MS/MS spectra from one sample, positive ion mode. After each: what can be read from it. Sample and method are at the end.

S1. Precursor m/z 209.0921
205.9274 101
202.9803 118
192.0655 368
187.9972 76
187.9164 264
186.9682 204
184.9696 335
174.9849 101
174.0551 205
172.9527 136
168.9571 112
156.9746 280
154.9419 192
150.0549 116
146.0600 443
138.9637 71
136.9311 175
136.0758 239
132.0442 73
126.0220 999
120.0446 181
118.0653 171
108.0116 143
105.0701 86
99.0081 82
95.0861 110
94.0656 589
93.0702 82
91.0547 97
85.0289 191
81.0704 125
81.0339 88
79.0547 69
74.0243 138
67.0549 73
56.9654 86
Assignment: [M+H]+ of C10H12N2O3, probably Kynurenine, Nc1ccccc1C(=O)CC(N)C(=O)O. Likely class: Organooxygen compounds. Eluted at 0.4 min.
Annotated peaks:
- 67.0549: C5H7+
- 74.0243: C2H4NO2+
- 79.0547: C6H7+
- 81.0339: C5H5O+
- 81.0704: C6H9+
- 85.0289: C4H5O2+
- 91.0547: C7H7+
- 93.0702: C7H9+
- 94.0656: C6H8N+ (piece *c1ccccc1N)
- 95.0861: C7H11+
- 99.0081: C4H3O3+
- 105.0701: C8H9+
- 118.0653: C8H8N+ (C2H5NO3 lost)
- 120.0446: C7H6NO+ (piece *C(=O)c1ccccc1N)
- 132.0442: C8H6NO+ (C2H7NO2 lost)
- 136.0758: C8H10NO+ (piece *CC(=O)c1ccccc1N)
- 146.0600: C9H8NO+ (CH5NO2 lost)
- 150.0549: C8H8NO2+ (C2H5NO lost)
- 174.0551: C10H8NO2+ (H2O + NH3 lost)
- 192.0655: C10H10NO3+ (NH3 lost)
Candidates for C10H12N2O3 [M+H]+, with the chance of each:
- Kynurenine, Nc1ccccc1C(=O)CC(N)C(=O)O: 0.84
- none of these: 0.16

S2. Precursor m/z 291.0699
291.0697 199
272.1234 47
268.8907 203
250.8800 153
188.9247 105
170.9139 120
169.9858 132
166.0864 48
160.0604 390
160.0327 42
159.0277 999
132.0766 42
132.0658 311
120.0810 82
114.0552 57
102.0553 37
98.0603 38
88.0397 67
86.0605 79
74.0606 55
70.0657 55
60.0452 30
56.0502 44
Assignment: Tentatively Inosine, O=c1nc[nH]c2c1ncn2C1OC(CO)C(O)C1O (C10H12N4O5, [M+Na]+). Eluted at 0.5 min.
Annotated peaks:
- 56.0502: C3H6N+
- 70.0657: C4H8N+
- 74.0606: C3H8NO+
- 86.0605: C4H8NO+
- 88.0397: C3H6NO2+
- 114.0552: C5H8NO2+
- 120.0810: C8H10N+
- 132.0658: C5H10NO3+
- 132.0766: C4H10N3O2+
- 159.0277: C5H4N4NaO+
- 160.0604: C6H10NO4+
- 166.0864: C9H12NO2+
- 291.0697: C10H12N4NaO5+ precursor
Candidates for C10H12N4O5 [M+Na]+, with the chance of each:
- Inosine, O=c1nc[nH]c2c1ncn2C1OC(CO)C(O)C1O: 0.59
- 2-(hydroxymethyl)-5-(2-hydroxypurin-9-yl)oxolane-3,4-diol, O=c1nc2c(c[nH]1)ncn2C1OC(CO)C(O)C1O: 0.03
- 2-(hydroxymethyl)-5-(7H-purin-6-yloxy)oxolane-3,4-diol, OCC1OC(Oc2ncnc3nc[nH]c23)C(O)C1O: 0.03
- none of these: 0.35

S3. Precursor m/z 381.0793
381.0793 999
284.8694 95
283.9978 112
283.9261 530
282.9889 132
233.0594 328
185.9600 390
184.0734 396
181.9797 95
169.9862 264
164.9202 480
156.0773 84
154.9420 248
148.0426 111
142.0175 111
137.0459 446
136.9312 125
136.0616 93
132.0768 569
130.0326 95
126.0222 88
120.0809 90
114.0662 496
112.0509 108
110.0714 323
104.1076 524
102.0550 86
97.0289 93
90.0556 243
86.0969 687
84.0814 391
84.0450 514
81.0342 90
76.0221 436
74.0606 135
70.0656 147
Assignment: Small ions: 120.0809 C8H10N+, 114.0662 C4H8N3O+, 112.0509 C4H6N3O+, 110.0714 C5H8N3+, 104.1076 C5H14NO+, 102.0550 C4H8NO2+, 97.0289 C5H5O2+, 90.0556 C3H8NO2+, 86.0969 C5H12N+, 84.0814 C5H10N+, 84.0450 C4H6NO+, 81.0342 C5H5O+, 74.0606 C3H8NO+, 70.0656 C4H8N+. Often a marker: 110.0714 (histidine immonium), 104.1076 (choline), 84.0814 (lysine or pipecolate immonium); isomers are possible. Eluted at 0.5 min.

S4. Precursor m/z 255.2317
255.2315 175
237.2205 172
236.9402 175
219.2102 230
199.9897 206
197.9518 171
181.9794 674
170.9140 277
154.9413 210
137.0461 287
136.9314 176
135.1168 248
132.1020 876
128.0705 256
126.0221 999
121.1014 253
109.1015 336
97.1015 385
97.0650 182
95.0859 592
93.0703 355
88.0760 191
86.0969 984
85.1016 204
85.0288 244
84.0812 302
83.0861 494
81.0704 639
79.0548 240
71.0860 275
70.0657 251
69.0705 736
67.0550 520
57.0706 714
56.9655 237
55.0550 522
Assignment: Small ions: 109.1015 C8H13+, 97.1015 C7H13+, 97.0650 C6H9O+, 95.0859 C7H11+, 85.1016 C6H13+, 85.0288 C4H5O2+, 83.0861 C6H11+, 81.0704 C6H9+, 71.0860 C5H11+, 69.0705 C5H9+, 67.0550 C5H7+, 57.0706 C4H9+, 55.0550 C4H7+. Eluted at 0.5 min.

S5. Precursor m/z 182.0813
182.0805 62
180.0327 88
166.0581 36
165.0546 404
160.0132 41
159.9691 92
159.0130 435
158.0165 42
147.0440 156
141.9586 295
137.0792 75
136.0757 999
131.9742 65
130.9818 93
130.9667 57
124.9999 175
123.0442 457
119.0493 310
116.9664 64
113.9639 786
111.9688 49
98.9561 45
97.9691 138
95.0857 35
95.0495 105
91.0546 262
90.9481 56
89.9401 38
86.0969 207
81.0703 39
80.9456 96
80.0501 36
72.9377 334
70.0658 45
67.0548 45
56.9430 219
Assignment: [M+H]+ of C9H11NO3, probably Tyrosine, NC(Cc1ccc(O)cc1)C(=O)O. Eluted at 0.5 min.
Annotated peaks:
- 67.0548: C5H7+
- 70.0658: C4H8N+
- 91.0546: C7H7+ benzyl/tropylium
- 95.0495: C6H7O+ (piece *c1ccc(O)cc1)
- 119.0493: C8H7O+ (CH5NO2 lost)
- 123.0442: C7H7O2+ (C2H5NO lost)
- 136.0757: C8H10NO+ tyrosine immonium
- 147.0440: C9H7O2+ (H2O + NH3 lost)
- 165.0546: C9H9O3+ (NH3 lost)
- 182.0805: C9H12NO3+ precursor
Candidates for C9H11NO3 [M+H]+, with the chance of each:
- Tyrosine, NC(Cc1ccc(O)cc1)C(=O)O: 0.71
- none of these: 0.29

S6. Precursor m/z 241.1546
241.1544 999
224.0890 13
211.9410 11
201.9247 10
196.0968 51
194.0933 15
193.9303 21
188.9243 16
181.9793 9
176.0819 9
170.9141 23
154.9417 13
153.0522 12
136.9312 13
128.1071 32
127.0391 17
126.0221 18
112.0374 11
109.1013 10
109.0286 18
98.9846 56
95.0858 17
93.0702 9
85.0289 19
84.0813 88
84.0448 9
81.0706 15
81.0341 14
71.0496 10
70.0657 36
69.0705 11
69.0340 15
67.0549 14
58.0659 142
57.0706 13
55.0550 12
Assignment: Tentative composition C12H21N2O3+. A better scan would help confirm this. Eluted at 0.5 min.
Annotated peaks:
- 55.0550: C4H7+
- 57.0706: C4H9+
- 58.0659: C3H8N+
- 67.0549: C5H7+
- 69.0340: C4H5O+
- 69.0705: C5H9+
- 70.0657: C4H8N+
- 71.0496: C4H7O+
- 81.0341: C5H5O+
- 81.0706: C6H9+
- 84.0448: C4H6NO+
- 84.0813: C5H10N+
- 85.0289: C4H5O2+
- 93.0702: C7H9+
- 95.0858: C7H11+
- 109.0286: C6H5O2+
- 109.1013: C8H13+
- 127.0391: C6H7O3+
- 128.1071: C7H14NO+
- 194.0933: C11H14O3+•
- 196.0968: C10H14NO3+ (C2H7N lost)
- 241.1544: C12H21N2O3+ precursor

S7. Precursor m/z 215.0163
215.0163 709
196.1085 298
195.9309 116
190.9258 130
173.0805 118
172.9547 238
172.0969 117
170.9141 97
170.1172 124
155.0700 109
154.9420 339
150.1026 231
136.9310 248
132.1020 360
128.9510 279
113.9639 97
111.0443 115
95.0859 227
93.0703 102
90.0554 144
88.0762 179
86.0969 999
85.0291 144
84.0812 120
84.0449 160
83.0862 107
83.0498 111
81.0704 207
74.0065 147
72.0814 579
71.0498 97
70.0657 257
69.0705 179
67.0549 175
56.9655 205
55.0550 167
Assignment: Small ions: 85.0291 C4H5O2+. Eluted at 0.5 min.

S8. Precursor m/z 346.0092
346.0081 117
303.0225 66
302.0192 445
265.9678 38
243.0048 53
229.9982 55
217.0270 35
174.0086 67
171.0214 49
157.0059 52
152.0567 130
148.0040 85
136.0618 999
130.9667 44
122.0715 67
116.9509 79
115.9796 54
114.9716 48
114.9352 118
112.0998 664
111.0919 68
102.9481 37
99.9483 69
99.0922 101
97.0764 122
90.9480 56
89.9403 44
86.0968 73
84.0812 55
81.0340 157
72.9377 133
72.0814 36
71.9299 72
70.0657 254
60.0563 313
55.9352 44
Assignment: Small ions: 122.0715 C6H8N3+, 111.0919 C6H11N2+, 99.0922 C5H11N2+, 97.0764 C5H9N2+, 86.0968 C5H12N+, 84.0812 C5H10N+, 81.0340 C5H5O+, 70.0657 C4H8N+. Often a marker: 70.0657 (proline immonium); isomers are possible. Eluted at 0.5 min.

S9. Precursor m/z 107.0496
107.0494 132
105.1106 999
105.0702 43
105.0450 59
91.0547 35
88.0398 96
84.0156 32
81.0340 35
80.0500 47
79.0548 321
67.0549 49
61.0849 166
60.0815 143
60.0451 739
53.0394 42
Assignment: Tentative composition C7H7O+. May be an in-source fragment. Some main peaks are unassigned, so the spectrum may be mixed. Eluted at 0.5 min.

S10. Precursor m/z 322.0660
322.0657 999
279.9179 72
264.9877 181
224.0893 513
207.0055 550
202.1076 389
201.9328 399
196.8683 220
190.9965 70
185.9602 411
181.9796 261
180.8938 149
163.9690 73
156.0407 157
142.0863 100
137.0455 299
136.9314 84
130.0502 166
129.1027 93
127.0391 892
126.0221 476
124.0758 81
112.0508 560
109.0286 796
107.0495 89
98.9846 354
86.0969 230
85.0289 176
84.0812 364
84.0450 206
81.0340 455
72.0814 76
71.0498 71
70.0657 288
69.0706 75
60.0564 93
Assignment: Ion C9H18NNaO8P+, likely [M+Na]+ of C9H18NO8P; structure open. A better scan would help confirm this. Eluted at 0.5 min.
Annotated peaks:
- 69.0706: C5H9+
- 70.0657: C4H8N+
- 71.0498: C4H7O+
- 72.0814: C4H10N+
- 81.0340: C5H5O+
- 84.0450: C4H6NO+
- 84.0812: C5H10N+
- 85.0289: C4H5O2+
- 86.0969: C5H12N+
- 107.0495: C7H7O+
- 109.0286: C6H5O2+
- 124.0758: C7H10NO+
- 127.0391: C6H7O3+
- 130.0502: C5H8NO3+
- 137.0455: C4H9O5+
- 142.0863: C7H12NO2+
- 207.0055: C6H8O6P+
- 224.0893: C9H15NNaO4+ (H3PO4 lost)
- 322.0657: C9H18NNaO8P+ precursor
Candidates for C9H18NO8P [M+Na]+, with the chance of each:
- Phosphopantothenic acid, CC(C)(COP(=O)(O)O)C(O)C(=O)NCCC(=O)O: 0.30
- O=C(O)C1CCCN1CC(O)C(O)COP(=O)(O)O: 0.04
- CC(C)(CO)C(O)C(=O)NCCC(=O)OP(=O)(O)O: 0.03
- none of these: 0.63

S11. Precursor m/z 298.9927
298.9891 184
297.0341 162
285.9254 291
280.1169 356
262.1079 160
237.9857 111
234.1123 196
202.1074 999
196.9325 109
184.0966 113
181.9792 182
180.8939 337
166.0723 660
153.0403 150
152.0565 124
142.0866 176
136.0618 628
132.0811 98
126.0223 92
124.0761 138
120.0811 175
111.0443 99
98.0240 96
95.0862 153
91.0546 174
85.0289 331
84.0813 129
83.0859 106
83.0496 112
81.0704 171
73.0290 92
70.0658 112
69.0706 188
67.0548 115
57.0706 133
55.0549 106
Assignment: Small ions: 98.0240 C4H4NO2+, 95.0862 C7H11+, 91.0546 C7H7+, 85.0289 C4H5O2+, 84.0813 C5H10N+, 83.0859 C6H11+, 83.0496 C5H7O+, 81.0704 C6H9+, 73.0290 C3H5O2+, 70.0658 C4H8N+, 69.0706 C5H9+, 67.0548 C5H7+, 57.0706 C4H9+, 55.0549 C4H7+. Often a marker: 91.0546 (benzyl or tropylium); isomers are possible. Eluted at 0.5 min.

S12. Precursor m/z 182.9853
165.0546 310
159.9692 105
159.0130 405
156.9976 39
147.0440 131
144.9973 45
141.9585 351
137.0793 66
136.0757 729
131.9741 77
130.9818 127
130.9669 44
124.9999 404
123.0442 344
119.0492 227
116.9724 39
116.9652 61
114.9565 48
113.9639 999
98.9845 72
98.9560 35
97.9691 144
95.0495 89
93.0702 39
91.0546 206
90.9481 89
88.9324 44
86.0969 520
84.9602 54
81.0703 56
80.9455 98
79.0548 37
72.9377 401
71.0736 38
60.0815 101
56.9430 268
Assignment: Likely iron adduct ion: FeC5H7N2O2+. Eluted at 0.5 min.

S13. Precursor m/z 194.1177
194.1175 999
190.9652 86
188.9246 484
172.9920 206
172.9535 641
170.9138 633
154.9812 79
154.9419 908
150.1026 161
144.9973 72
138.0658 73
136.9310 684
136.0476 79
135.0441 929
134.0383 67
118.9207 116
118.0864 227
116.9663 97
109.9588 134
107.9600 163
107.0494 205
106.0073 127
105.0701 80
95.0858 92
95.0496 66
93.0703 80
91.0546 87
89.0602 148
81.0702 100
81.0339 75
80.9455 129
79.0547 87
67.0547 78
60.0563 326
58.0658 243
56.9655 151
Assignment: Ion C11H16NO2+, likely [M+H]+ of C11H15NO2; structure open. Some main peaks are unassigned, so the spectrum may be mixed. Eluted at 0.5 min.

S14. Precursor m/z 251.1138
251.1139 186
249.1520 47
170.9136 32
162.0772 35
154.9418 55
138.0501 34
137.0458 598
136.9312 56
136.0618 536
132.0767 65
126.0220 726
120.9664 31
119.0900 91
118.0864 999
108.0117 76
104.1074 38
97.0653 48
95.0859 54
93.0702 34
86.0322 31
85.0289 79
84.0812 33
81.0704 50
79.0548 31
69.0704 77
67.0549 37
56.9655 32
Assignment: Tentative composition C11H15N4O3+. Eluted at 0.5 min.
Annotated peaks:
- 69.0704: C5H9+
- 81.0704: C6H9+
- 85.0289: C4H5O2+
- 95.0859: C7H11+
- 97.0653: C6H9O+
- 118.0864: C5H12NO2+
- 132.0767: C4H10N3O2+
- 137.0458: C5H5N4O+
- 251.1139: C11H15N4O3+ precursor
Candidates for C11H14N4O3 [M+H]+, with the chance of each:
- Aristeromycin M, CC1CC(n2cnc3c(=O)[nH]cnc32)C(O)C1O: 0.10
- O=c1[nH]cnc2c1ncn2C1CC(CO)C1CO: 0.03
- none of these: 0.87

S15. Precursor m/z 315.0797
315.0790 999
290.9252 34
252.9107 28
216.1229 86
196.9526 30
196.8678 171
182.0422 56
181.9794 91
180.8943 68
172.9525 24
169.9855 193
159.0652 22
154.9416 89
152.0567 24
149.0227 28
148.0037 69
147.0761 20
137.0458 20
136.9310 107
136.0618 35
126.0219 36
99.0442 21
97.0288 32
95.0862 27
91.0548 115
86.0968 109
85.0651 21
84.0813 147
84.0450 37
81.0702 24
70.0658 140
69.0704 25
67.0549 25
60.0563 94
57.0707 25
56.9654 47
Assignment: Tentatively EDTA, O=C(O)CN(CCN(CC(=O)O)CC(=O)O)CC(=O)O (C10H16N2O8, [M+Na]+). A better scan would help confirm this. Eluted at 0.5 min.
Annotated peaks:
- 57.0707: C4H9+
- 67.0549: C5H7+
- 69.0704: C5H9+
- 70.0658: C4H8N+
- 81.0702: C6H9+
- 84.0450: C4H6NO+
- 84.0813: C5H10N+
- 85.0651: C5H9O+
- 86.0968: C5H12N+
- 91.0548: C7H7+
- 95.0862: C7H11+
- 97.0288: C5H5O2+
- 99.0442: C5H7O2+
- 136.0618: C4H10NO4+
- 137.0458: C4H9O5+
- 147.0761: C5H11N2O3+
- 152.0567: C4H10NO5+
- 159.0652: C7H11O4+
- 182.0422: C6H9NNaO4+
- 315.0790: C10H16N2NaO8+ precursor
Candidates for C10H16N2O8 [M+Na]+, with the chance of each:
- EDTA, O=C(O)CN(CCN(CC(=O)O)CC(=O)O)CC(=O)O: 0.66
- none of these: 0.34

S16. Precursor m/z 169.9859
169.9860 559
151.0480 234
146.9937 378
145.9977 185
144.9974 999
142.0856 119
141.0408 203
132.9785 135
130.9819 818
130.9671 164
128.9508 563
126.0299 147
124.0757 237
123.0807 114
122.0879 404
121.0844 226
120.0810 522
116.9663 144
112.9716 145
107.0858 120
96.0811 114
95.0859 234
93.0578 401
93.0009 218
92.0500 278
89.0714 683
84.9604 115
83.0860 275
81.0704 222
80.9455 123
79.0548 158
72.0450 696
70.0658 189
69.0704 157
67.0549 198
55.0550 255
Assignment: No annotation. Eluted at 0.5 min.

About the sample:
Source: Mus musculus
Acquired on: Q Exactive
Preparation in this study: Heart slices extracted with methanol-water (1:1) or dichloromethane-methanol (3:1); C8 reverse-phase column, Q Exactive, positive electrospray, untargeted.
Run details: latitude and longitude as deposited: 35.19 N, 97.44 W; material: heart slices; method: C8 column, positive mode, Q Exactive; extract: methanol-water (1:1)
Dataset: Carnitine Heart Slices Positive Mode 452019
Keywords: Positive Polarity, C8 Column, Mice, Carnitine, Heart Slices, LCMS
MassIVE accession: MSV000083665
